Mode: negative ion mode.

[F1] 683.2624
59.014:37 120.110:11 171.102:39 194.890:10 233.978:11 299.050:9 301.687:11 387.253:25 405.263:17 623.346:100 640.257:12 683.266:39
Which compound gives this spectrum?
Precursor loses HNCO to 640.257. Low-mass fragments fit 59.014 C2H3O2-. Formula: undetermined. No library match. CE 27.5.

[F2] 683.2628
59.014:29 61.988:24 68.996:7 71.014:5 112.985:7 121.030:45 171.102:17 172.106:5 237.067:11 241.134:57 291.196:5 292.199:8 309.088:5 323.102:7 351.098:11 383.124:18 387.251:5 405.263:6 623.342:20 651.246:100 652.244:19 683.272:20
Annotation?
Low-mass fragments fit 71.014 C3H3O2-, 59.014 C2H3O2-. Formula: undetermined. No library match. CE 27.5.

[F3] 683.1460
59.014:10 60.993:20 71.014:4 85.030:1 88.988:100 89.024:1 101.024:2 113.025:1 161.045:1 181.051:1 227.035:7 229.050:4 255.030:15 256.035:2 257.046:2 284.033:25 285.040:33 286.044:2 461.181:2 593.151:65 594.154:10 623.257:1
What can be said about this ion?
Best ion formula, uncertain: C29H31O19-. CE 27.5.
Peak formulas, by exact mass: 593.151: C27H29O15- (C2H2O4 lost) | 284.033: C15H8O6-• | 227.035: C13H7O4- | 88.988: C2HO4- | 60.993: CHO3- | 59.014: C2H3O2-

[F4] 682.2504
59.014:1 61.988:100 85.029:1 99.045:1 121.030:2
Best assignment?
Ranked ion formulas (unconfirmed): C35H40NO13-, score 0.63. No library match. CE 27.5.

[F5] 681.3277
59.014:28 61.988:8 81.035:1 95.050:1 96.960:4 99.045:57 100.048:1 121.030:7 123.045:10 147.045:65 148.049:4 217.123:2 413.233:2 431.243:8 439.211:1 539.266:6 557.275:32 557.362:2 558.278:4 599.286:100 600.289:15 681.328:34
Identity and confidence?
Best ion formula, uncertain: C38H49O11-. CE 27.5.
Peak formulas, by exact mass: 681.328: C38H49O11- precursor | 599.286: C33H43O10- (C5H6O lost) | 557.275: C31H41O9- | 539.266: C31H39O8- | 147.045: C9H7O2- | 123.045: C7H7O2- | 121.030: C7H5O2- | 99.045: C5H7O2- | 59.014: C2H3O2-

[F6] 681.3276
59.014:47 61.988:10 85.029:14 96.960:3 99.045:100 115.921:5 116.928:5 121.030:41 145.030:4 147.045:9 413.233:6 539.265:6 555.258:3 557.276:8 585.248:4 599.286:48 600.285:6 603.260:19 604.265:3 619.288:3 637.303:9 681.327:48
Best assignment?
Best ion formula, uncertain: C38H49O11-. CE 27.5.
Peak formulas, by exact mass: 681.327: C38H49O11- precursor | 637.303: C36H45O10- (C2H4O lost) | 603.260: C35H39O9- (C3H10O2 lost) | 599.286: C33H43O10- (C5H6O lost) | 557.276: C31H41O9- | 413.233: C25H33O5- | 147.045: C9H7O2- | 121.030: C7H5O2- | 99.045: C5H7O2- | 85.029: C4H5O2- | 59.014: C2H3O2-

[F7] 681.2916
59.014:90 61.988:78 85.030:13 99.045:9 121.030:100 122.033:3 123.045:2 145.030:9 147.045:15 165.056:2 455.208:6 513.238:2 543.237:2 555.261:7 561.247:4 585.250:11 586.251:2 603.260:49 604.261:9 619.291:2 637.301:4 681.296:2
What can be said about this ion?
Best ion formula, uncertain: C37H45O12-. CE 27.5.
Peak formulas, by exact mass: 681.296: C37H45O12- precursor | 603.260: C35H39O9- (C2H6O3 lost) | 585.250: C35H37O8- (C2H8O4 lost) | 555.261: C31H39O9- | 455.208: C26H31O7- | 147.045: C9H7O2- | 145.030: C9H5O2- | 121.030: C7H5O2- | 99.045: C5H7O2- | 85.030: C4H5O2- | 59.014: C2H3O2-

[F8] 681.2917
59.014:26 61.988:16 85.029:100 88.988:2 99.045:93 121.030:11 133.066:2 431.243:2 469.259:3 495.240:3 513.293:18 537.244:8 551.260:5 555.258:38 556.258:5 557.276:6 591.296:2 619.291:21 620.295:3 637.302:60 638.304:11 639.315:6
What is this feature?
Best ion formula, uncertain: C37H45O12-. CE 27.5.
Peak formulas, by exact mass: 637.302: C36H45O10- (CO2 lost) | 619.291: C36H43O9- (CH2O3 lost) | 557.276: C31H41O9- | 121.030: C7H5O2- | 99.045: C5H7O2- | 85.029: C4H5O2- | 59.014: C2H3O2-

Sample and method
Study organism: Melia azedarach
Mass spectrometer: Q Exactive
Title: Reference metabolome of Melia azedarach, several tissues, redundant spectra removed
